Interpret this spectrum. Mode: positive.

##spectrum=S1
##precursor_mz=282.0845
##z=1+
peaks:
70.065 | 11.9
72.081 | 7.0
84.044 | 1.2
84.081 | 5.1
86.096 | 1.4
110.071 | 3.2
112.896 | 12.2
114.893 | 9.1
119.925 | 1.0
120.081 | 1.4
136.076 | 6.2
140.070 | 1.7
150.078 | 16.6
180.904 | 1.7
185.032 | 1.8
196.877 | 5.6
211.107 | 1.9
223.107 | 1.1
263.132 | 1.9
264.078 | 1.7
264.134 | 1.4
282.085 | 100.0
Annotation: Tentative composition C10H17KN3O4+. Another ion of the same compound would help confirm this. RT = 0.3 min

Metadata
Sample origin: Homo sapiens
MS platform: Q Exactive
Preparation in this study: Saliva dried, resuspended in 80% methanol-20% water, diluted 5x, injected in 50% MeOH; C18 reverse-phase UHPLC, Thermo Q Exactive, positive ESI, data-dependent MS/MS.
Extract: 80% methanol
Material: saliva
Time: 16:00 h
Project: SEED - Saliva Dataset
